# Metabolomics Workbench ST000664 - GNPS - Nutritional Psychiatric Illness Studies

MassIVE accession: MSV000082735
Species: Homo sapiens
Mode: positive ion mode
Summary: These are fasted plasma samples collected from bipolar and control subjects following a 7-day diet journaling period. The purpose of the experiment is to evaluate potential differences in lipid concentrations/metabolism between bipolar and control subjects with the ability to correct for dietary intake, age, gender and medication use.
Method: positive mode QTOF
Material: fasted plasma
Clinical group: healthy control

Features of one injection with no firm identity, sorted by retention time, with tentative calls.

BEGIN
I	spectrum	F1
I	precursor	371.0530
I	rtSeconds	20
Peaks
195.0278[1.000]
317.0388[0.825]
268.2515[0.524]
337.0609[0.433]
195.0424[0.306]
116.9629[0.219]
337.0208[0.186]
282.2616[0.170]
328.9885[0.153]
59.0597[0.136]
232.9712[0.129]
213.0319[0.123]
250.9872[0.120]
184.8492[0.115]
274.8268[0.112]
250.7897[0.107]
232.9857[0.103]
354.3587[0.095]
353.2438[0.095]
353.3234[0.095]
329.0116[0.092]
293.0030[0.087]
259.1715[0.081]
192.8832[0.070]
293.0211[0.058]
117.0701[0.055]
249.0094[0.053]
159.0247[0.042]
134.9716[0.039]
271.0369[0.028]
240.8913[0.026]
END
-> Fragments with one fitting formula: 117.0701 C9H9+, 59.0597 C2H7N2+.

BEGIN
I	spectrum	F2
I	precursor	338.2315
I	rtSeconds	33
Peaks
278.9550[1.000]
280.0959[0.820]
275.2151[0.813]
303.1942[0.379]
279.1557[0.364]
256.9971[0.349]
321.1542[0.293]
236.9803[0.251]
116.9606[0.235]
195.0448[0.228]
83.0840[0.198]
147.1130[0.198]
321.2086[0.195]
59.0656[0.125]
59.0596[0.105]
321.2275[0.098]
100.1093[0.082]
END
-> Precursor loses NH3 to 321.2086. Fragments with one fitting formula: 147.1130 C6H15N2O2+, 59.0596 C2H7N2+.

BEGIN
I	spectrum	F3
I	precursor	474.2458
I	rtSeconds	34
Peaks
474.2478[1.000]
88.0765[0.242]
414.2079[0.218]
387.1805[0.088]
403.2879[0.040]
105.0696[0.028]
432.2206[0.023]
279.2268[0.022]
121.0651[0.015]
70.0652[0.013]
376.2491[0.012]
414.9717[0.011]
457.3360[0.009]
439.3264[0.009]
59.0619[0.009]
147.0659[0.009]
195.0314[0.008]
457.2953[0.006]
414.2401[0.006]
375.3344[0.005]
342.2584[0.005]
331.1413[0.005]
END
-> Formula candidates: C26H36NO7+ (67% of fragment height). Fragments with one fitting formula: 105.0696 C8H9+, 88.0765 C4H10NO+, 70.0652 C4H8N+.

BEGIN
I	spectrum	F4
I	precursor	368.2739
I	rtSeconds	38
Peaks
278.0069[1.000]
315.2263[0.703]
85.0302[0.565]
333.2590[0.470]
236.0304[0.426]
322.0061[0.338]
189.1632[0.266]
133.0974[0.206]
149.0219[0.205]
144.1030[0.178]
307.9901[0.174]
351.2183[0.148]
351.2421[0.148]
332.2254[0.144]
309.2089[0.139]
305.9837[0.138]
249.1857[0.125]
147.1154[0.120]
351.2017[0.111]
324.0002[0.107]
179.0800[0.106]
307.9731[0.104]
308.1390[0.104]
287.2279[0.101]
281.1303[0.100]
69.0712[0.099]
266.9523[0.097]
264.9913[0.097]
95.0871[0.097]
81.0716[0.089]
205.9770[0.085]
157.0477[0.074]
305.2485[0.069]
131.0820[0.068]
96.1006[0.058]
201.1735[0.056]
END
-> Fragments with one fitting formula: 144.1030 C7H14NO2+, 133.0974 C5H13N2O2+, 69.0712 C5H9+.

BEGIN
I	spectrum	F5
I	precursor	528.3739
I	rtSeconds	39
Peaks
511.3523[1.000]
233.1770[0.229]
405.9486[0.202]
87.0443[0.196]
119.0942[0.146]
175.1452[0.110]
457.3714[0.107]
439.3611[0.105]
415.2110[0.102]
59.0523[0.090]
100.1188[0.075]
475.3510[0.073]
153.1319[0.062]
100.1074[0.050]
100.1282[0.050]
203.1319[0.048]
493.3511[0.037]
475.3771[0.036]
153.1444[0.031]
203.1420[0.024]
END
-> Precursor loses NH3 to 511.3523. Fragments with one fitting formula: 87.0443 C4H7O2+.

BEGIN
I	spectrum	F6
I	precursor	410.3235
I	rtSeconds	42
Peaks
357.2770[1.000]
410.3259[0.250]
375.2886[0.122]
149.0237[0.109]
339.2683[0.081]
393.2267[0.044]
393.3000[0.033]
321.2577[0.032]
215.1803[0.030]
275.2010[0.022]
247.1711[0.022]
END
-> Ion formula C24H44NO4+; adduct and structure open.

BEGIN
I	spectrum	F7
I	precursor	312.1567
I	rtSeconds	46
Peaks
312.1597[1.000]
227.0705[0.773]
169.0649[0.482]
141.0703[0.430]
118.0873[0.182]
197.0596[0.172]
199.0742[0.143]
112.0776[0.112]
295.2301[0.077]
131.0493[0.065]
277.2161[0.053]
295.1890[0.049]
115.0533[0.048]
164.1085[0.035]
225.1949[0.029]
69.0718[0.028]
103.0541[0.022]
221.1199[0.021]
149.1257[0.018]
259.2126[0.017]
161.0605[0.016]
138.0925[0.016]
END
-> [M+H]+ of C19H21NO3, probably Piperettine, O=C(C=CC=CC=Cc1ccc2c(c1)OCO2)N1CCCCC1. Likely class: Benzodioxoles. (p = 0.71).
Peaks: 118.0873 C5H12NO2+; 131.0493 C9H7O+; 141.0703 C11H9+; 164.1085 C10H14NO+ (piece *C=CC=CC(=O)N1CCCCC1); 169.0649 C12H9O+; 197.0596 C13H9O2+; 227.0705 C14H11O3+ (piece *C(=O)C=CC=CC=Cc1ccc2c(c1)OCO2); 312.1597 precursor
Candidates for C19H21NO3 [M+H]+, with the chance of each: Piperettine, O=C(C=CC=CC=Cc1ccc2c(c1)OCO2)N1CCCCC1 (0.71); none of these (0.29)

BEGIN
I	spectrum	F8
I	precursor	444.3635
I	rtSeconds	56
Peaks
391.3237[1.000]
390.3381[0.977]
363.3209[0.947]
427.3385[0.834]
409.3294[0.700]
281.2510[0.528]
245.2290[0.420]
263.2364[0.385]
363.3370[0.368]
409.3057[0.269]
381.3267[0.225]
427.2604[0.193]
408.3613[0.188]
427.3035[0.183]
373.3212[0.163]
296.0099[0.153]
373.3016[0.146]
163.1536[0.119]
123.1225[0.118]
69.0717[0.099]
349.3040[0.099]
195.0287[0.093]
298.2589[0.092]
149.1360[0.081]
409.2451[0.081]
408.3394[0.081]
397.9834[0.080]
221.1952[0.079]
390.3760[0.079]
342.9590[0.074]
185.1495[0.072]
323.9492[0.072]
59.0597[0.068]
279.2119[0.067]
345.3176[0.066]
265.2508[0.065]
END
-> Precursor loses NH3 to 427.3385, H2O + NH3 to 409.3294. Fragments with one fitting formula: 59.0597 C2H7N2+.

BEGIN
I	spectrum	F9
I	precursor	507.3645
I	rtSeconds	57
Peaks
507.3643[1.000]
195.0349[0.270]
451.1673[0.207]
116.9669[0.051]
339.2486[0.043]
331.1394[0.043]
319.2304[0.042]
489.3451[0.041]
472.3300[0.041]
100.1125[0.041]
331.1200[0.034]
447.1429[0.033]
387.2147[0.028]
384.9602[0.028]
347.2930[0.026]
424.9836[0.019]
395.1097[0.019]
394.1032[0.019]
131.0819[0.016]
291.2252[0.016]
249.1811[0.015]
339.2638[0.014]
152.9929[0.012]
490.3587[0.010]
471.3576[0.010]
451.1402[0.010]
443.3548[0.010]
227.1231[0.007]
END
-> Precursor loses H2O + NH3 to 472.3300. Fragments with one fitting formula: 131.0819 C5H11N2O2+, 100.1125 C6H14N+.

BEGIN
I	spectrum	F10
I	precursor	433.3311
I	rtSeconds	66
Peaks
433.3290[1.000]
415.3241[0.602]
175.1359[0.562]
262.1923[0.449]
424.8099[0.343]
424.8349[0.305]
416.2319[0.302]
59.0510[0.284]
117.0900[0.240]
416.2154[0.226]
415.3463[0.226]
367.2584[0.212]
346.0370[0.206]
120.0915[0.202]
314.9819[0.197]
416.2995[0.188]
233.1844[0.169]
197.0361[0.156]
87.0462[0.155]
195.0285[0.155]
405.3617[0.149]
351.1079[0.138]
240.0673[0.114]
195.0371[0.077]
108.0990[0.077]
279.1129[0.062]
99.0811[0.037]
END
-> Precursor loses H2O to 415.3241. Fragments with one fitting formula: 99.0811 C6H11O+.

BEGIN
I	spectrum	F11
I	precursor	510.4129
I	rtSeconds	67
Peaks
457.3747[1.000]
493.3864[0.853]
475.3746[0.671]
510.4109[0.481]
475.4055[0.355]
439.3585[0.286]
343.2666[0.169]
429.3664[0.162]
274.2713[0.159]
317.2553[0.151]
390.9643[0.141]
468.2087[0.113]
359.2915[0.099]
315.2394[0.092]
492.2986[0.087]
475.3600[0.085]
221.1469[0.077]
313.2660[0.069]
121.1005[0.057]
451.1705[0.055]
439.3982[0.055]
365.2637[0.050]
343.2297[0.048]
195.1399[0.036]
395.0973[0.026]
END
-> Ion formula C30H56NO5+; adduct and structure open. A better scan would help confirm this.

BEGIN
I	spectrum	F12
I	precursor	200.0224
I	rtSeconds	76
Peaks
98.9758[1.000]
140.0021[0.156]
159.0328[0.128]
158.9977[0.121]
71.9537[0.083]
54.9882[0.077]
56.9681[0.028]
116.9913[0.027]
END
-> Reads as calcium adduct ion (CaC6H10NO4+). (p = 0.80)

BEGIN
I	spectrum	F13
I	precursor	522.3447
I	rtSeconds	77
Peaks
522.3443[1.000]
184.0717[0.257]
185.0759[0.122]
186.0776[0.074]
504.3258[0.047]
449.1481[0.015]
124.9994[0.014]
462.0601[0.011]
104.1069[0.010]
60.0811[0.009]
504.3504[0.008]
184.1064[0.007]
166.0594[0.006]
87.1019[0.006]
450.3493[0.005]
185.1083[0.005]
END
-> Ion formula probably C26H51NO7P+. What was isolated is the M+2 isotope of that ion.

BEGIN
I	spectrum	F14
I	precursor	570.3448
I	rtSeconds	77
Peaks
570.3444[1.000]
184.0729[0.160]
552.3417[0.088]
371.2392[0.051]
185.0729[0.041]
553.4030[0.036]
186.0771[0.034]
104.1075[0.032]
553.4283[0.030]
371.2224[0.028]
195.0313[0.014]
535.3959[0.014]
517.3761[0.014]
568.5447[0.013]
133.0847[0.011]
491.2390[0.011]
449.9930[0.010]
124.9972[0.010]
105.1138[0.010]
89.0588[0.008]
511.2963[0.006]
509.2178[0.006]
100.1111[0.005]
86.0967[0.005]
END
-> A weak lead: LPC 22:6, C30H50NO7P, [M+H]+. What was isolated is the M+2 isotope of that ion. (p = 0.63)

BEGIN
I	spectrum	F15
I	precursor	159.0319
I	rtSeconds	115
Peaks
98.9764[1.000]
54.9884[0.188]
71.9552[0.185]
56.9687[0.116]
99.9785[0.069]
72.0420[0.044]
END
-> Reads as inorganic or metal-containing ion. (p = 0.80)

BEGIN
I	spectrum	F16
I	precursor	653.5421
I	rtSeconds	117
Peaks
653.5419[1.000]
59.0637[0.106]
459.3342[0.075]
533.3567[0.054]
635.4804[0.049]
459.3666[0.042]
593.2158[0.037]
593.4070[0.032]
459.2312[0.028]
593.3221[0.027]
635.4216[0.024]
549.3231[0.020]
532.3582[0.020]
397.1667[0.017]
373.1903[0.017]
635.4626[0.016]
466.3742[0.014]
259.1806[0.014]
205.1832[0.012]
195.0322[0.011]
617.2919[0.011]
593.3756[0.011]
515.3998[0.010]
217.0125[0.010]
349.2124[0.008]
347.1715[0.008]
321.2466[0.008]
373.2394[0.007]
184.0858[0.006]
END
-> Ion formula probably C36H74N2NaO6+. Another ion of the same compound would help confirm this.
